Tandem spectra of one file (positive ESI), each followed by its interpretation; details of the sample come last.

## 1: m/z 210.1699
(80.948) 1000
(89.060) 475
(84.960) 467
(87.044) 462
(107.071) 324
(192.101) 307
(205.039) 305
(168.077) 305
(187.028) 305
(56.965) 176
Tentative composition C9H24NO4+. Some main peaks are unassigned, so the spectrum may be mixed. tR 47 s.

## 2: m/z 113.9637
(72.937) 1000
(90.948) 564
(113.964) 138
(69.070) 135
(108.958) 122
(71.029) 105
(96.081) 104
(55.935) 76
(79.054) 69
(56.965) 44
Likely iron adduct ion: FeC2H4NO+. (p = 0.97). tR 48 s.

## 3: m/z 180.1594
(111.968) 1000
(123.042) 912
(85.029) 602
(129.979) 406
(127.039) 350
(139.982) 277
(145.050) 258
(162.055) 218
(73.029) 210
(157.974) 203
Likely inorganic or metal-containing ion. This scan alone may not settle the call. (p = 0.78). tR 50 s.

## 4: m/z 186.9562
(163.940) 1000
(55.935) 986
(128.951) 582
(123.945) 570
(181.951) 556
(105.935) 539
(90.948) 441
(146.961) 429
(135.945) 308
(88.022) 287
Likely inorganic or metal-containing ion. (p = 0.80). tR 49 s.

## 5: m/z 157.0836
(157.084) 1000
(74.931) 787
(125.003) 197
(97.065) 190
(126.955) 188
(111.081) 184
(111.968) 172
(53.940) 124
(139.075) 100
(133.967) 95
Tentative composition C6H14NaO3+. This scan alone may not settle the call. tR 48 s.

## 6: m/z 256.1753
(89.060) 1000 = C4H9O2+
(239.149) 615 = C10H23O6+
(133.086) 585 = C6H13O3+
(177.112) 82 = C8H17O4+
(151.096) 54 = C6H15O4+
(84.960) 42
(195.123) 38
(232.928) 37
(240.152) 24
(107.070) 22
Tentatively pentaethylene glycol, OCCOCCOCCOCCOCCO (C10H22O6, [M+NH4]+). Class: Organooxygen compounds. (p = 0.52). tR 48 s.
Structure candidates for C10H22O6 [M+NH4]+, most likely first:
  pentaethylene glycol, OCCOCCOCCOCCOCCO (52%)
  none of these (48%)

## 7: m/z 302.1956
(102.091) 1000 = C5H12NO+
(302.196) 575 = precursor
(123.117) 271 = C9H15+
(62.060) 66 = C2H8NO+
(81.070) 61 = C6H9+
(128.107) 35
(103.095) 23
(84.081) 22
Tentatively CC1(C)CC(OC(=O)CCC(=O)O)CC(C)(C)N1CCO (C15H27NO5, [M+H]+). (p = 0.66). tR 45 s.
Structure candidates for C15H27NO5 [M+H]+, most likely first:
  CC1(C)CC(OC(=O)CCC(=O)O)CC(C)(C)N1CCO (66%)
  CC1(C)CC(O)CC(C)(C)N1CCOC(=O)CCC(=O)O (5%)
  CCON1C(C)(C)CC(OC(=O)CCC(=O)O)CC1(C)C (4%)
  CC(O)N1C(C)(C)CC(OC(=O)CCC(=O)O)CC1(C)C (3%)
  none of these (22%)

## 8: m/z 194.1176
(194.118) 1000 = precursor
(135.044) 520 = C8H7O2+
(58.066) 164 = C3H8N+
(89.060) 64
(107.049) 24 = C7H7O+
(170.973) 24
(136.048) 20
(133.086) 17
(177.112) 14
(141.971) 14
Tentatively (4-carboxyphenyl)methyl-trimethylazanium, C[N+](C)(C)Cc1ccc(C(=O)O)cc1 (C11H16NO2, [M]+). (p = 0.56). tR 50 s.
Structure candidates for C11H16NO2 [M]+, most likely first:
  (4-carboxyphenyl)methyl-trimethylazanium, C[N+](C)(C)Cc1ccc(C(=O)O)cc1 (56%)
  (3-carboxyphenyl)methyl-trimethylazanium, C[N+](C)(C)Cc1cccc(C(=O)O)c1 (6%)
  none of these (38%)

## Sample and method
Source given for the study: environmental samples
Mass spectrometer: Q Exactive
Preparation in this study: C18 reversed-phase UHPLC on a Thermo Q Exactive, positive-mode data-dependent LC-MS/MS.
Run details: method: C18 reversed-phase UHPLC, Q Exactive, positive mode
Project: EMP 500 Metabolomics
